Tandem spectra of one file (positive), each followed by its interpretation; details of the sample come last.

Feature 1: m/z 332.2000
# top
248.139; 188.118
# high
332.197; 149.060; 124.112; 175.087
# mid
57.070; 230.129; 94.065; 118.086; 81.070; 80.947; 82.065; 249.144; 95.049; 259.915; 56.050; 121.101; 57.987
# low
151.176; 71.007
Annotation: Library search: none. Formula: undetermined. By mass alone: 124.112 C8H14N+, 118.086 C5H12NO2+, 94.065 C6H8N+, 82.065 C5H8N+, 81.070 C6H9+, 57.070 C4H9+. Retention 2.7 min.

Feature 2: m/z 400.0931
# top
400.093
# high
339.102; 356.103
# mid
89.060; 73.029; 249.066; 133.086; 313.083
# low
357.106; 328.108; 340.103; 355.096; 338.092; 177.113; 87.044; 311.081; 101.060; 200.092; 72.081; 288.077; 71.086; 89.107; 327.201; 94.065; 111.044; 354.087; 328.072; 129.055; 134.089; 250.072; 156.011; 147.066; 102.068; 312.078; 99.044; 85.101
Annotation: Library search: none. Tentative formulas, best first: C22H14N3O5+ (89% of fragment height). The first would be C22H13N3O5 as [M+H]+. Assuming C22H14N3O5+: main product ions: 356.103 C21H14N3O3+, 338.092 C21H12N3O2+, 328.108 C20H14N3O2+, 311.081 C20H11N2O2+, 288.077 C17H10N3O2+, 249.066 C15H9N2O2+. Mass differences fit CO2 to 356.103. Retention 2.6 min.

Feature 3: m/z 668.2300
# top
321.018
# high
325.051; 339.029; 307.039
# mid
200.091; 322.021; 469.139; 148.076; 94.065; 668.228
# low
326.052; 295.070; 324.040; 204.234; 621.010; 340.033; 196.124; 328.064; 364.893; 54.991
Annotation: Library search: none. Tentative formulas, best first: C27H43NO16P+ (88% of fragment height). Retention 3.0 min.

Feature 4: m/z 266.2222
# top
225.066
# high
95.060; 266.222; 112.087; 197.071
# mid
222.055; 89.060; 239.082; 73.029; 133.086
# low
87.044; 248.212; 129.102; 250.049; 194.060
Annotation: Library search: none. Formula: undetermined. By mass alone: 112.087 C5H10N3+, 95.060 C5H7N2+. Retention 3.0 min.

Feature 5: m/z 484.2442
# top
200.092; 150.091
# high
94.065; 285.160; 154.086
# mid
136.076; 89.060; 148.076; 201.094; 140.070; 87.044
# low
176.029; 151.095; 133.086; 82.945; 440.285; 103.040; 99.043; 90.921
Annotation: Tentative composition C26H34N3O6+. Retention 2.7 min.
Fragment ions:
- m/z 87.044 C4H7O2+
- m/z 94.065 C6H8N+
- m/z 136.076 C8H10NO+
- m/z 140.070 C7H10NO2+
- m/z 148.076 C9H10NO+
- m/z 150.091 C9H12NO+
- m/z 154.086 C8H12NO2+
- m/z 200.092 C9H14NO4+
- m/z 285.160 C17H21N2O2+

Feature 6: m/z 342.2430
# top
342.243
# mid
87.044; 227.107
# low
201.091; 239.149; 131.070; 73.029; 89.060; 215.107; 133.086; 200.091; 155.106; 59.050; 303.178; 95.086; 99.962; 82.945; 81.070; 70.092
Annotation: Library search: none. Tentative formulas, best first: C22H32NO2+ (65% of fragment height). The first would be C22H31NO2 as [M+H]+. Assuming C22H32NO2+: fragment formulas: 227.107 C15H15O2+, 215.107 C14H15O2+, 201.091 C13H13O2+, 155.106 C9H15O2+, 95.086 C7H11+, 87.044 C4H7O2+, 81.070 C6H9+, 73.029 C3H5O2+, 59.050 C3H7O+. Retention 2.7 min.

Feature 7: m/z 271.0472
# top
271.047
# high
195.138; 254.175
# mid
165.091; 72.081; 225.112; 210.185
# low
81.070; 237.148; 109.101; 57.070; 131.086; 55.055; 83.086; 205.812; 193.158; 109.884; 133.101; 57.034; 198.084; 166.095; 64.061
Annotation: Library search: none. Formula: undetermined. By mass alone: 83.086 C6H11+, 81.070 C6H9+, 57.070 C4H9+, 57.034 C3H5O+, 55.055 C4H7+. Retention 2.9 min.

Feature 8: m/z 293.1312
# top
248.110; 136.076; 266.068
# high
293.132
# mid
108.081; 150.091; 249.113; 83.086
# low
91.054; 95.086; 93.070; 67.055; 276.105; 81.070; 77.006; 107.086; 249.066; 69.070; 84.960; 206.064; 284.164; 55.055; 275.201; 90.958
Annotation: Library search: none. Formula: undetermined. Mass differences fit CH3NO to 248.110. By mass alone: 150.091 C9H12NO+, 136.076 C8H10NO+, 108.081 C7H10N+, 83.086 C6H11+. Retention 2.9 min.

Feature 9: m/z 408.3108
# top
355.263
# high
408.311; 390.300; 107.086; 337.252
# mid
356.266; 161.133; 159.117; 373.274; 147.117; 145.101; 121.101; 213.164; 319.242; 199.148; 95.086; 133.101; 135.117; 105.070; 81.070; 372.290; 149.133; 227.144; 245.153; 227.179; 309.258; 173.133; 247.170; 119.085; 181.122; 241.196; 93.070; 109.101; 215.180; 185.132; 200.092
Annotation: Tentatively 7alpha-hydroxy-3-oxo-5beta-cholan-24-oate, CC(CCC(=O)O)C1CCC2C3C(O)CC4CC(=O)CCC4(C)C3CCC12C or a related isomer (C24H38O4, [M+NH4]+). Class: Steroids and steroid derivatives. Retention 2.8 min.
Possible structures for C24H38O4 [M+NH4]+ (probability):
- Apocholic acid, CC(CCC(=O)O)C1CCC2=C3CCC4CC(O)CCC4(C)C3CC(O)C21C, p=30%
- 7alpha-hydroxy-3-oxo-5beta-cholan-24-oate, CC(CCC(=O)O)C1CCC2C3C(O)CC4CC(=O)CCC4(C)C3CCC12C, p=12%
- other, p=58%
Fragment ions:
- m/z 81.070 C6H9+
- m/z 93.070 C7H9+
- m/z 95.086 C7H11+
- m/z 105.070 C8H9+
- m/z 107.086 C8H11+
- m/z 109.101 C8H13+
- m/z 119.085 C9H11+
- m/z 121.101 C9H13+
- m/z 133.101 C10H13+
- m/z 135.117 C10H15+
- m/z 145.101 C11H13+
- m/z 147.117 C11H15+
- m/z 149.133 C11H17+
- m/z 159.117 C12H15+
- m/z 161.133 C12H17+
- m/z 173.133 C13H17+
- m/z 181.122 C11H17O2+
- m/z 185.132 C14H17+
- m/z 199.148 C15H19+
- m/z 200.092 C9H14NO4+
- m/z 213.164 C16H21+
- m/z 215.180 C16H23+
- m/z 247.170 C16H23O2+
- m/z 309.258 C23H33+
- m/z 319.242 C24H31+
- m/z 337.252 C24H33O+
- m/z 355.263 C24H35O2+
- m/z 372.290 C24H38NO2+
- m/z 373.274 C24H37O3+
- m/z 390.300 C24H40NO3+
- m/z 408.311 C24H42NO4+ (precursor)

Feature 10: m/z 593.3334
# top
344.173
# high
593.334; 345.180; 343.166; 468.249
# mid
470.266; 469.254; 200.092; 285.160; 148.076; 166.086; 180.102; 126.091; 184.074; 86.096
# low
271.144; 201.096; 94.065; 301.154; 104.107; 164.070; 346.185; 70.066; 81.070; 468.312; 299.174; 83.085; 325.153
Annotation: C33H45N4O6+; most likely C33H44N4O6 as [M+H]+. No structure assigned. Retention 2.6 min.
Possible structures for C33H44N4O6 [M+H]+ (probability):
- CCC1=C(C)C(Cc2[nH]c(C=C3N=C(CC4NC(=O)C(C)C4CC)C(C)=C3CCC(=O)O)c(CCC(=O)O)c2C)NC1=O (in silico), p=16%
- other, p=84%
Fragment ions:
- m/z 86.096 C5H12N+
- m/z 126.091 C7H12NO+
- m/z 148.076 C9H10NO+
- m/z 166.086 C9H12NO2+
- m/z 180.102 C10H14NO2+
- m/z 200.092 C9H14NO4+
- m/z 285.160 C17H21N2O2+
- m/z 343.166 C19H23N2O4+
- m/z 344.173 C19H24N2O4+•
- m/z 345.180 C19H25N2O4+
- m/z 468.249 C26H34N3O5+
- m/z 470.266 C26H36N3O5+
- m/z 593.334 C33H45N4O6+ (precursor)

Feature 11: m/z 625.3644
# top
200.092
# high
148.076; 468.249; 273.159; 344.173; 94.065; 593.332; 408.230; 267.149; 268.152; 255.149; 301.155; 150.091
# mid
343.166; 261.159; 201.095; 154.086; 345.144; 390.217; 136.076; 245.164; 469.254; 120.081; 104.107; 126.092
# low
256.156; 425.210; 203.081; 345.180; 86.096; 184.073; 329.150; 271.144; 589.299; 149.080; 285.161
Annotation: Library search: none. Formula: undetermined. By mass alone: 154.086 C8H12NO2+, 150.091 C9H12NO+, 94.065 C6H8N+. Retention 2.7 min.

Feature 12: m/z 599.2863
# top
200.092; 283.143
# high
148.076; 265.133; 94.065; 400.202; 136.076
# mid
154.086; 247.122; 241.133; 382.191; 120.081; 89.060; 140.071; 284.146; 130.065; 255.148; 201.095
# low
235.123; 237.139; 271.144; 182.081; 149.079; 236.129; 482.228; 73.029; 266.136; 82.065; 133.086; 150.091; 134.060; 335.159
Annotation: Tentative composition C34H39N4O6+. Retention 3.1 min.
Fragment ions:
- m/z 94.065 C6H8N+
- m/z 120.081 C8H10N+
- m/z 130.065 C9H8N+
- m/z 136.076 C8H10NO+
- m/z 140.071 C7H10NO2+
- m/z 148.076 C9H10NO+
- m/z 154.086 C8H12NO2+
- m/z 200.092 C9H14NO4+
- m/z 241.133 C15H17N2O+
- m/z 247.122 C17H15N2+
- m/z 255.148 C16H19N2O+
- m/z 265.133 C17H17N2O+
- m/z 283.143 C17H19N2O2+
- m/z 382.191 C25H24N3O+
- m/z 400.202 C25H26N3O2+

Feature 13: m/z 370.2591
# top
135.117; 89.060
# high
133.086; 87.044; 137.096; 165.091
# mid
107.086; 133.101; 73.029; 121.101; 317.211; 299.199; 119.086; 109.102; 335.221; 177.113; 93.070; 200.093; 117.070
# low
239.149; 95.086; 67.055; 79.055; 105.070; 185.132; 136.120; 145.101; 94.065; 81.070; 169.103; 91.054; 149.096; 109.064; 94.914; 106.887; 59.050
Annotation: Tentative composition C20H36NO5+. Retention 2.9 min.
Fragment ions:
- m/z 73.029 C3H5O2+
- m/z 87.044 C4H7O2+
- m/z 93.070 C7H9+
- m/z 107.086 C8H11+
- m/z 109.102 C8H13+
- m/z 117.070 C9H9+
- m/z 119.086 C9H11+
- m/z 121.101 C9H13+
- m/z 133.101 C10H13+
- m/z 135.117 C10H15+
- m/z 137.096 C9H13O+
- m/z 165.091 C10H13O2+
- m/z 200.093 C9H14NO4+
- m/z 317.211 C20H29O3+
- m/z 335.221 C20H31O4+

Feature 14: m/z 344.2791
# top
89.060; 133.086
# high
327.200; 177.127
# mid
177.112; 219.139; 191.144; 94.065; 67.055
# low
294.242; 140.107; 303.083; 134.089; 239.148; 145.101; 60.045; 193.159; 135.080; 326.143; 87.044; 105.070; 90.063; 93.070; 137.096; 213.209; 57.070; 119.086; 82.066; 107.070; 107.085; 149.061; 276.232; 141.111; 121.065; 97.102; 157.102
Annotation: C19H38NO4+; most likely C19H34O4 as [M+NH4]+. No structure assigned. This scan alone may not settle the call. Retention 3.0 min.
Fragment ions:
- m/z 67.055 C5H7+
- m/z 177.127 C12H17O+

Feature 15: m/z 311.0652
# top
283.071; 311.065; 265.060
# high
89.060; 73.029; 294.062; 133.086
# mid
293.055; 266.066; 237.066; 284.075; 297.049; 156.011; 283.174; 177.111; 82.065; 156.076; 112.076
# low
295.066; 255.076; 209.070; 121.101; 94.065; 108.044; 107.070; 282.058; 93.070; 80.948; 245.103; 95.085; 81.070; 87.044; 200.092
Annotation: C16H11N2O5+; most likely C16H10N2O5 as [M+H]+. No structure assigned. This scan alone may not settle the call. Retention 3.0 min.
Fragment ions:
- m/z 237.066 C14H9N2O2+
- m/z 265.060 C15H9N2O3+
- m/z 283.071 C15H11N2O4+
- m/z 293.055 C16H9N2O4+
- m/z 294.062 C16H10N2O4+•
- m/z 311.065 C16H11N2O5+ (precursor)

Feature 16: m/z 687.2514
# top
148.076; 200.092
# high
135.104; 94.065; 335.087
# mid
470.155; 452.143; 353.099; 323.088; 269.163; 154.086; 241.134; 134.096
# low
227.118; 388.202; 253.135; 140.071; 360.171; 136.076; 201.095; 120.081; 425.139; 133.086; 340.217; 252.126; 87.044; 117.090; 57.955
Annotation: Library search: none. Formula: undetermined. By mass alone: 154.086 C8H12NO2+, 134.096 C9H12N+, 94.065 C6H8N+. Retention 2.8 min.

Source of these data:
Source given for the study: environmental samples
Acquired on: Q Exactive
Preparation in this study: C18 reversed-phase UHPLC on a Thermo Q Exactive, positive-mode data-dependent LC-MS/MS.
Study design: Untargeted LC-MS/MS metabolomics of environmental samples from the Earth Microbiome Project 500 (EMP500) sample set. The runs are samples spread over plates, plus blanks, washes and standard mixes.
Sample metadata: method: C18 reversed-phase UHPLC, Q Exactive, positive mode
Data set: EMP 500 Metabolomics
